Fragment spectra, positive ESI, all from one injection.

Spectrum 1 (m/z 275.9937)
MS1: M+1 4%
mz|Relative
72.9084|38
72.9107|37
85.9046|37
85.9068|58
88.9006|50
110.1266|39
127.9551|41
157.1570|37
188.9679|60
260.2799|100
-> Likely inorganic or metal-containing ion. (p = 0.65). Eluted at 1.1 min. CE 35.

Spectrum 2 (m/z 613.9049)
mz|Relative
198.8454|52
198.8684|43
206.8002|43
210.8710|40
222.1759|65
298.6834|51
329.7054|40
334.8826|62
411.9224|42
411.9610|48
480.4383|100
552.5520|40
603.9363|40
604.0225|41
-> Likely inorganic or metal-containing ion. (p = 0.65). Eluted at 1.4 min. CE 35.

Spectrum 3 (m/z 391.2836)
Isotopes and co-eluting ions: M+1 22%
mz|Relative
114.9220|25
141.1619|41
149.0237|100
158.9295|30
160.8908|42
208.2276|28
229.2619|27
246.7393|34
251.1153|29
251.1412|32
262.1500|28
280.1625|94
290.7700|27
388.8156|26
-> Best ion formula, uncertain: C24H39O4+. Some main peaks are unassigned, so the spectrum may be mixed. Eluted at 8.0 min. CE 35.

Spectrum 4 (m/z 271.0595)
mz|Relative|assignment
81.9605|4|
81.9828|4|
81.9888|5|
87.9755|5|
153.0183|22|C7H5O4+
191.1635|4|
191.1705|5|
203.0340|100|C11H7O4+ (C4H4O lost)
203.0700|6|
229.0490|9|C13H9O4+ (C2H2O lost)
255.1780|4|
255.2746|7|
255.7202|5|
271.0604|22|C15H11O5+ (precursor)
-> Best ion formula, uncertain: C15H11O5+. (p = 0.90). Eluted at 8.2 min. CE 35.

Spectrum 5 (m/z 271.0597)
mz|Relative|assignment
73.0108|5|
73.0151|5|
96.8918|7|
114.8779|5|
142.8759|6|
153.0184|25|C7H5O4+
165.1527|5|
192.8758|6|
203.0339|100|C11H7O4+ (C4H4O lost)
204.9367|5|
229.0496|8|C13H9O4+ (C2H2O lost)
246.0329|5|
246.0552|5|
271.0598|16|C15H11O5+ (precursor)
-> Best ion formula, uncertain: C15H11O5+. (p = 0.89). Eluted at 9.2 min. CE 35.

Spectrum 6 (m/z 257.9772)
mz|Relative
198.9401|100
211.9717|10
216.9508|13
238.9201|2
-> Likely inorganic or metal-containing ion. (p = 0.80). Eluted at 9.7 min. CE 35.

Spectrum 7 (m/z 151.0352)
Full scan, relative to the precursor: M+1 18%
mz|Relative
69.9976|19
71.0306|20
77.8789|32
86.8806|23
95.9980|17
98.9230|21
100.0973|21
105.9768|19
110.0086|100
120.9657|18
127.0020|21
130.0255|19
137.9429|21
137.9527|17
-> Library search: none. Formula: undetermined. Losses from the precursor: C2H7N to 105.9768. Eluted at 10.3 min. CE 35.

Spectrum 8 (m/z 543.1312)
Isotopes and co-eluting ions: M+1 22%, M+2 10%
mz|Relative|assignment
381.0787|100|C15H18NaO10+
382.0823|10|
-> Best ion formula, uncertain: C21H28NaO15+. (p = 0.66). Eluted at 12.6 min. CE 35.

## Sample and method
Listed for the study as a whole: Petroselinum crispum, blank sample
Acquired on: LTQ-FT (Thermo Fisher Scientific)
Sample: organism: Petroselinum crispum; treatment: greenhouse grown; tissue: shoot; cultivar: Paramount
Study: LC-MS analysis of parsley
